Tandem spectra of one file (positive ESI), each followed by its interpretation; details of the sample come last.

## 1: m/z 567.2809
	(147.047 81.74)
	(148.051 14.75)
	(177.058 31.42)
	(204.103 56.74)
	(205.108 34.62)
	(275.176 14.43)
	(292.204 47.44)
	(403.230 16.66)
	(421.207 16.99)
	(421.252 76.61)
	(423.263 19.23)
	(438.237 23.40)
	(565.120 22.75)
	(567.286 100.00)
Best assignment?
Best ion formula, uncertain: C30H39N4O7+. A better scan would help confirm this. RT = 3.0 min.
Peak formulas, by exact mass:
  567.286 C30H39N4O7+ (precursor)
  438.237 C22H34N2O7+•
  421.207 C20H29N4O6+ (C10H10O lost)
  403.230 C27H31O3+ (C3H8N4O4 lost)
  275.176 C16H23N2O2+
  204.103 C12H14NO2+
  177.058 C13H7N+•

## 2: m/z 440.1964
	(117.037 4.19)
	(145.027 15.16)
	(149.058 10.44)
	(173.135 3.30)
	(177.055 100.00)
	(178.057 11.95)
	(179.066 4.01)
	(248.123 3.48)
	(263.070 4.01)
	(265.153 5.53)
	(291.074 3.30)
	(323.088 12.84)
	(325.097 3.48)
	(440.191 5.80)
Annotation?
Best ion formula, uncertain: C21H30NO9+. A better scan would help confirm this. RT = 3.8 min.
Peak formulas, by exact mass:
  440.191 C21H30NO9+ (precursor)
  177.055 C10H9O3+

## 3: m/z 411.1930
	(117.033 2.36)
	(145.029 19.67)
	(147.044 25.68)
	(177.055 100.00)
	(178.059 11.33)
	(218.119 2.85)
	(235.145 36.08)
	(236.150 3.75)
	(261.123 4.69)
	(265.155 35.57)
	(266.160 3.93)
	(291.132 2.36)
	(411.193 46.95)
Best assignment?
Likely COc1cc(C=CC(=O)NCCCCNC(=O)C=Cc2ccc(O)cc2)ccc1O (C23H26N2O5, [M+H]+). Likely class: Cinnamic acids and derivatives. RT = 3.4 min.
Peak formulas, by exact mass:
  265.155 C14H21N2O3+ (C9H6O2 lost)
  261.123 C14H17N2O3+ (C9H10O2 lost)
  235.145 C13H19N2O2+ from *NCCCCNC(=O)C=Cc1ccc(O)cc1
  177.055 C10H9O3+ feruloyl acylium
  147.044 C9H7O2+ coumaroyl acylium
  145.029 C9H5O2+
Candidates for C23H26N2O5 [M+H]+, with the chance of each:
  COc1cc(C=CC(=O)NCCCCNC(=O)C=Cc2ccc(O)cc2)ccc1O 0.71
  Coumaroyl feruloylputrescine, COc1cc(C=CC(=O)N(CCCCN)C(=O)C=Cc2ccc(O)cc2)ccc1O 0.04
  not listed 0.25

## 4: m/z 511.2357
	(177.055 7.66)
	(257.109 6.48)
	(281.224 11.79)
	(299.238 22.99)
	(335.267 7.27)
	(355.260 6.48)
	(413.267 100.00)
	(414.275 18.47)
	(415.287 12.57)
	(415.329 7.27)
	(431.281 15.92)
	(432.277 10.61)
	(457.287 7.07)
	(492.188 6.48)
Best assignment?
C24H40NaO8S+; most likely C24H40O8S as [M+Na]+. No structure assigned. Likely class: Steroids and steroid derivatives. RT = 4.0 min.
Peak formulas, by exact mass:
  414.275 C24H39NaO4+•
  413.267 C24H38NaO4+ (H2O4S lost)
  355.260 C22H36NaO2+ (C2H4O6S lost)
  299.238 C21H31O+
  177.055 C10H9O3+

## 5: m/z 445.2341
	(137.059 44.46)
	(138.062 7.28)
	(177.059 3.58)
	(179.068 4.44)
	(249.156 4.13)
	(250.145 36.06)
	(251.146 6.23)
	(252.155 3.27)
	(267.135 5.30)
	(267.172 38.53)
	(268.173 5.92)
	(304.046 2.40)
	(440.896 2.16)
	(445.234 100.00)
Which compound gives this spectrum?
C24H33N2O6+; most likely C24H32N2O6 as [M+H]+. No structure assigned. A better scan would help confirm this. RT = 3.1 min.
Peak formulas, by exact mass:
  445.234 C24H33N2O6+ (precursor)
  267.172 C14H23N2O3+ (C10H10O3 lost)
  267.135 C13H19N2O4+ (C11H14O2 lost)
  250.145 C14H20NO3+ (C10H13NO3 lost)
  179.068 C5H11N2O5+
Candidates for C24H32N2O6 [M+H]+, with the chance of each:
  JBIR-94, COc1cc(CCC(=O)NCCCCNC(=O)CCc2ccc(O)c(OC)c2)ccc1O 0.35
  not listed 0.65

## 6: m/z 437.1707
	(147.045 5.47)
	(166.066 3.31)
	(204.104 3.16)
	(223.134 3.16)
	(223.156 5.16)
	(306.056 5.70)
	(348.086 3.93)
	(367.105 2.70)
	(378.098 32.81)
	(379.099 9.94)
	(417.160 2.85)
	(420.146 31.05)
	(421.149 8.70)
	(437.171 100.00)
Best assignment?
Best ion formula, uncertain: C24H25N2O6+. A better scan would help confirm this. RT = 3.2 min.
Peak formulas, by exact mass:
  437.171 C24H25N2O6+ (precursor)
  420.146 C24H22NO6+ (NH3 lost)
  378.098 C21H16NO6+ (C3H9N lost)
  348.086 C20H14NO5+ (C4H11NO lost)
  223.134 C13H19O3+
  166.066 C12H8N+
  147.045 C9H7O2+

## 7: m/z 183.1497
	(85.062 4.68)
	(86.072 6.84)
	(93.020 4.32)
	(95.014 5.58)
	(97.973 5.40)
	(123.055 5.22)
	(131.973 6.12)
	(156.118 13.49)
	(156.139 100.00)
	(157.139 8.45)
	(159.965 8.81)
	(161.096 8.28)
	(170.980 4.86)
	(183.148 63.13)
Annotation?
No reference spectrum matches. Formula: undetermined. Mass differences fit HCN to 156.139. By mass alone: 156.139 C9H18NO+. RT = 3.0 min

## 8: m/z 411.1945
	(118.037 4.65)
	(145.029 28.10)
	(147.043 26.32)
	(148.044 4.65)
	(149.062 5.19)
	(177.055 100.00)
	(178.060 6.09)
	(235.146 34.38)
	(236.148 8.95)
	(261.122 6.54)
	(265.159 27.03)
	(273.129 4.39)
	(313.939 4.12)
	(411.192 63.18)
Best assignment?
[M+H]+ of C23H26N2O5; best candidate, uncertain: COc1cc(C=CC(=O)NCCCCNC(=O)C=Cc2ccc(O)cc2)ccc1O. A better scan would help confirm this. RT = 3.4 min.
Peak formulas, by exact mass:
  411.192 C23H27N2O5+ (precursor)
  273.129 C20H17O+ (C3H10N2O4 lost)
  265.159 C19H21O+ (C4H6N2O4 lost)
  261.122 C14H17N2O3+ (C9H10O2 lost)
  177.055 C10H9O3+
  145.029 C9H5O2+
Candidates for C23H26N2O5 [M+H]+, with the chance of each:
  COc1cc(C=CC(=O)NCCCCNC(=O)C=Cc2ccc(O)cc2)ccc1O 0.62
  Coumaroyl feruloylputrescine, COc1cc(C=CC(=O)N(CCCCN)C(=O)C=Cc2ccc(O)cc2)ccc1O 0.08
  not listed 0.30

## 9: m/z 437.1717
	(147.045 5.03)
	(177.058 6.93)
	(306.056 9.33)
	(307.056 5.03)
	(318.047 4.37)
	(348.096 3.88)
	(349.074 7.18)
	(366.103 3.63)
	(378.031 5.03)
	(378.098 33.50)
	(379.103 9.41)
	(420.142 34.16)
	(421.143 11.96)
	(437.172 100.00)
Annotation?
Best ion formula, uncertain: C24H25N2O6+. A better scan would help confirm this. RT = 3.2 min

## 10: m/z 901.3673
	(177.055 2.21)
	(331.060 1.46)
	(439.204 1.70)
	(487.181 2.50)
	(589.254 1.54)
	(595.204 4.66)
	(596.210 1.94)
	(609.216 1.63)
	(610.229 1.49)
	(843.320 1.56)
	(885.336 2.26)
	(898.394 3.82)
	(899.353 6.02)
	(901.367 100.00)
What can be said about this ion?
Best ion formula, uncertain: C48H54N4NaO12+. Another ion of the same compound would help confirm this. RT = 3.8 min.
Peak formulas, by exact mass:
  901.367 C48H54N4NaO12+ (precursor)
  885.336 C47H50N4NaO12+ (CH4 lost)
  843.320 C45H48N4NaO11+ (C3H6O lost)
  177.055 C10H9O3+

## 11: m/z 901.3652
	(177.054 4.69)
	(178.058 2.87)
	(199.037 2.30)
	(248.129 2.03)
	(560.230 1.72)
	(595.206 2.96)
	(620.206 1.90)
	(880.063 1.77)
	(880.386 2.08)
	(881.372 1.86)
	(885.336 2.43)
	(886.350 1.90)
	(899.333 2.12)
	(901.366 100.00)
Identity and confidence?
Best ion formula, uncertain: C48H54N4NaO12+. Another ion of the same compound would help confirm this. RT = 3.8 min.
Peak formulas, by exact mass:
  901.366 C48H54N4NaO12+ (precursor)
  885.336 C47H50N4NaO12+ (CH4 lost)
  248.129 C14H18NO3+
  199.037 C10H8NaO3+
  177.054 C8H7N3O2+•

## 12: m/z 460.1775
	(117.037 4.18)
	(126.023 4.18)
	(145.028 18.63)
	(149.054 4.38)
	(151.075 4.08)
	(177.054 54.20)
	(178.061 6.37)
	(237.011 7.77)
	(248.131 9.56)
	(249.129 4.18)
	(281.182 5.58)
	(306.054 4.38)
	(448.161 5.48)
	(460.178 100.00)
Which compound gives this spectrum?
Best ion formula, uncertain: C27H26NO6+. RT = 3.5 min.
Peak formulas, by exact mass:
  460.178 C27H26NO6+ (precursor)
  249.129 C18H17O+
  177.054 C10H9O3+
  145.028 C9H5O2+

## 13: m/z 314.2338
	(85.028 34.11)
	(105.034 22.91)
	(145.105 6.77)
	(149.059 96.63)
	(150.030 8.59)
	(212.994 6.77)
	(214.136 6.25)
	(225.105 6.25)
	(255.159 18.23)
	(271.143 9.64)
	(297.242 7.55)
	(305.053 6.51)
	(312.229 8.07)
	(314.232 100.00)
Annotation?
The ion is C17H32NO4+. A better scan would help confirm this. RT = 4.0 min

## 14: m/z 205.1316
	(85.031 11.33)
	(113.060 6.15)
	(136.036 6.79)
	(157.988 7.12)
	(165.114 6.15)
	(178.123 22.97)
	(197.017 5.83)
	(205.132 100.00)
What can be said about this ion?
The ion is C10H18N2NaO+. A better scan would help confirm this. RT = 3.1 min

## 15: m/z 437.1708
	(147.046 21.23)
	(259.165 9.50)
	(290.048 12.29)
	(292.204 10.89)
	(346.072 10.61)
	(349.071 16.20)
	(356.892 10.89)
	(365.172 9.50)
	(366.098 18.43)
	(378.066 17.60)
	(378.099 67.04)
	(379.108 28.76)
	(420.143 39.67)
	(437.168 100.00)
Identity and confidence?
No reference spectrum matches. Formula: undetermined. Mass differences fit NH3 to 420.143. RT = 3.2 min

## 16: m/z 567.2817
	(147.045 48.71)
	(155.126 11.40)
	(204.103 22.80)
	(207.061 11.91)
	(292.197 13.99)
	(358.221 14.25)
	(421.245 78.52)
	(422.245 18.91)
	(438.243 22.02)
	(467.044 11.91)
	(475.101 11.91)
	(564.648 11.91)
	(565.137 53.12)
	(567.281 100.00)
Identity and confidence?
Best ion formula, uncertain: C30H39N4O7+. A better scan would help confirm this. RT = 3.0 min.
Peak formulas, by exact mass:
  567.281 C30H39N4O7+ (precursor)
  422.245 C25H32N3O3+ (C5H7NO4 lost)
  421.245 C21H33N4O5+ (C9H6O2 lost)
  358.221 C16H30N4O5+•
  207.061 C6H11N2O6+
  204.103 C12H14NO2+
  147.045 C9H7O2+

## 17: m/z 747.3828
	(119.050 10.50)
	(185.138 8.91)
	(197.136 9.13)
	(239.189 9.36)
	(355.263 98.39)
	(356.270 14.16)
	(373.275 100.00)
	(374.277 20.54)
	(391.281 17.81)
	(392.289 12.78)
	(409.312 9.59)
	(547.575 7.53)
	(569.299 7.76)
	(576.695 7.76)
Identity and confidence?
C36H59O16+; most likely C36H58O16 as [M+H]+. No structure assigned. Likely class: Steroids and steroid derivatives. RT = 3.9 min.
Peak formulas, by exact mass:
  569.299 C29H45O11+ (C7H14O5 lost)
  409.312 C28H41O2+
  373.275 C24H37O3+
  356.270 C24H36O2+•
  355.263 C24H35O2+
  119.050 C8H7O+

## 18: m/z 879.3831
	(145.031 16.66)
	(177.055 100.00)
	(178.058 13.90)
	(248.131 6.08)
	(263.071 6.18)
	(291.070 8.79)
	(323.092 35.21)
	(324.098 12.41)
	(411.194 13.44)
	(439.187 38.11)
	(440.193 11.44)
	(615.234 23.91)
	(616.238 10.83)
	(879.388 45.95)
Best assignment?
C48H55N4O12+; most likely C48H54N4O12 as [M+H]+. No structure assigned. RT = 3.8 min.
Peak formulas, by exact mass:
  879.388 C48H55N4O12+ (precursor)
  439.187 C24H27N2O6+
  177.055 C10H9O3+

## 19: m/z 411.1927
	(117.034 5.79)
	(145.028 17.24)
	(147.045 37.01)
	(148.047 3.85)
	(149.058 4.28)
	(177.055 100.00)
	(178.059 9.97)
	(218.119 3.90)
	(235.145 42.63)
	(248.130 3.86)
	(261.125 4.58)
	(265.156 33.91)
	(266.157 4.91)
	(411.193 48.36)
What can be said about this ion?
Likely COc1cc(C=CC(=O)NCCCCNC(=O)C=Cc2ccc(O)cc2)ccc1O (C23H26N2O5, [M+H]+). Likely class: Cinnamic acids and derivatives. RT = 3.4 min.
Peak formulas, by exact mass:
  411.193 C23H27N2O5+ (precursor)
  265.156 C14H21N2O3+ (C9H6O2 lost)
  261.125 C14H17N2O3+ (C9H10O2 lost)
  235.145 C13H19N2O2+ from *NCCCCNC(=O)C=Cc1ccc(O)cc1
  177.055 C10H9O3+ feruloyl acylium
  147.045 C9H7O2+ coumaroyl acylium
  145.028 C9H5O2+
  117.034 C8H5O+
Candidates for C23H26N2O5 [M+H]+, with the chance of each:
  COc1cc(C=CC(=O)NCCCCNC(=O)C=Cc2ccc(O)cc2)ccc1O 0.72
  Coumaroyl feruloylputrescine, COc1cc(C=CC(=O)N(CCCCN)C(=O)C=Cc2ccc(O)cc2)ccc1O 0.04
  not listed 0.24

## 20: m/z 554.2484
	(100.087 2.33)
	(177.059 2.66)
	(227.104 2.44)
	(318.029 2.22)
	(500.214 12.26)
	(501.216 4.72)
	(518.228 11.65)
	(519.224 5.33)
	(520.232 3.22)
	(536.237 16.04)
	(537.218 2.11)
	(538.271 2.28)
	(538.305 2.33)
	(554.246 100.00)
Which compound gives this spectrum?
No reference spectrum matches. Ranked ion formulas (unconfirmed): C30H34F2N3O5+ (score 0.17, explains 64%). Mass differences fit NH3 to 537.218, H2O to 536.237, 2 H2O to 518.228, 3 H2O to 500.214. By mass alone: 100.087 C4H10N3+. RT = 3.8 min

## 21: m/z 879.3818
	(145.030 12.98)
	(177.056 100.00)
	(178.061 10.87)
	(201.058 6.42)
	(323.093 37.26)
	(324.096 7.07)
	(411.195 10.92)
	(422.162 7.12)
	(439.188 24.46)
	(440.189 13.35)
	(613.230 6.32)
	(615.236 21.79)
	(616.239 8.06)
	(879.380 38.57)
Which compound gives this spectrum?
C48H55N4O12+; most likely C48H54N4O12 as [M+H]+. No structure assigned. RT = 3.8 min.
Peak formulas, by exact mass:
  879.380 C48H55N4O12+ (precursor)
  439.188 C24H27N2O6+
  422.162 C24H24NO6+
  177.056 C10H9O3+

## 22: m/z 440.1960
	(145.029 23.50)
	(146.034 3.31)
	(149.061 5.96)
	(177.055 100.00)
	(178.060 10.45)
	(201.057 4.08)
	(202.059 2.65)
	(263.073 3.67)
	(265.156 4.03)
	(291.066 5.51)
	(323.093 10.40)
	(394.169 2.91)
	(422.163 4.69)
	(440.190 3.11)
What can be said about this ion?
Likely metal adduct ion. RT = 3.8 min

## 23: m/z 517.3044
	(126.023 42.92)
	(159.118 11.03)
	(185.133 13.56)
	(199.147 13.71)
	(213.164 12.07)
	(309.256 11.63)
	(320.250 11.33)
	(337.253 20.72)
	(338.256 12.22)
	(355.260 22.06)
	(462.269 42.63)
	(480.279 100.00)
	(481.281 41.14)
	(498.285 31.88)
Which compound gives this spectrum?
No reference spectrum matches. Formula: undetermined. RT = 3.6 min

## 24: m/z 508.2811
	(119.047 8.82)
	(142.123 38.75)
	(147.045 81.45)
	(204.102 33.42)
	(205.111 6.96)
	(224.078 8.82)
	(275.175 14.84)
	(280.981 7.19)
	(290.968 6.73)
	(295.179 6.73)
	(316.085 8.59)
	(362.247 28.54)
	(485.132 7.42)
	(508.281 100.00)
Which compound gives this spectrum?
Best ion formula, uncertain: C29H38N3O5+. A better scan would help confirm this. RT = 3.0 min.
Peak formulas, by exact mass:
  508.281 C29H38N3O5+ (precursor)
  275.175 C16H23N2O2+
  204.102 C12H14NO2+
  147.045 C9H7O2+
  142.123 C8H16NO+

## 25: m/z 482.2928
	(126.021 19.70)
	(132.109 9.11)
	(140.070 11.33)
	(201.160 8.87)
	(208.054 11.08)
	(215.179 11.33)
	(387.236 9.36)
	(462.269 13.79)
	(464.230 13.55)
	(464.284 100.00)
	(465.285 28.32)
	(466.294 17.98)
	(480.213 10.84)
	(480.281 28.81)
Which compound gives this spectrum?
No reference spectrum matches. Ranked ion formulas (unconfirmed): C26H44NO5S+ (score 0.32, explains 47%). RT = 3.6 min

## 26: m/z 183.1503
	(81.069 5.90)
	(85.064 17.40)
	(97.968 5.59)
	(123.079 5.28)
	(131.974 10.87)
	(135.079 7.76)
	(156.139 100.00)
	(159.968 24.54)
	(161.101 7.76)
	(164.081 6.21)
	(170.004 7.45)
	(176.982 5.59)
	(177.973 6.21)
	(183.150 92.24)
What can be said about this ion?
C10H19N2O+; most likely C10H18N2O as [M+H]+. No structure assigned. RT = 3.0 min.
Peak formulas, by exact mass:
  183.150 C10H19N2O+ (precursor)
  156.139 C9H18NO+ (HCN lost)
  85.064 C5H9O+ (C5H10N2 lost)
  81.069 C6H9+ (C4H10N2O lost)

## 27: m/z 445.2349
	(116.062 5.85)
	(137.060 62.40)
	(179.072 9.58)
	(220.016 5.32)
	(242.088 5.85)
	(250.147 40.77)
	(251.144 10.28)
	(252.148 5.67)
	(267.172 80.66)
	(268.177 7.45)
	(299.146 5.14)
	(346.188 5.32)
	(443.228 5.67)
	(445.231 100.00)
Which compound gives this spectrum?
Tentatively JBIR-94, COc1cc(CCC(=O)NCCCCNC(=O)CCc2ccc(O)c(OC)c2)ccc1O or a related isomer (C24H32N2O6, [M+H]+). RT = 3.1 min.
Peak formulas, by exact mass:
  445.231 C24H33N2O6+ (precursor)
  267.172 C14H23N2O3+ (C10H10O3 lost)
  251.144 C18H19O+ (C6H14N2O5 lost)
  250.147 C17H18N2+•
  179.072 C10H11O3+
  137.060 C8H9O2+
Candidates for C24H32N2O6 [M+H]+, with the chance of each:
  JBIR-94, COc1cc(CCC(=O)NCCCCNC(=O)CCc2ccc(O)c(OC)c2)ccc1O 0.40
  not listed 0.60

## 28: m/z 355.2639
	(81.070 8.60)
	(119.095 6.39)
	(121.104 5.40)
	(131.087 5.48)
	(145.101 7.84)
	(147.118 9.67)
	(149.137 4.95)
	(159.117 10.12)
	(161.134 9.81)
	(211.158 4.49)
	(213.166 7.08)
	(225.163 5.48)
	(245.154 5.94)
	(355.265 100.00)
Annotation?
The ion is C24H35O2+. RT = 4.0 min

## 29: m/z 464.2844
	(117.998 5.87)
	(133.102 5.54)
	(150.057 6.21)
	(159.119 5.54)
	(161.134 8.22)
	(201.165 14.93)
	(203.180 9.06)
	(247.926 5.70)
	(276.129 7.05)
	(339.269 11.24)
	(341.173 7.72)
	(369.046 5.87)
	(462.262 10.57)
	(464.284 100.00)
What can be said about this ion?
Best ion formula, uncertain: C26H42NO4S+. A better scan would help confirm this. RT = 3.6 min

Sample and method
Organism or sample type: Homo sapiens
Instrument: impact
Material: feces
Time: day 0
Method: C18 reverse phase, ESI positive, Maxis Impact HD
Clinical group: healthy
Extract: ethanol-water (9:1)
Data set: Malawi Legume Study
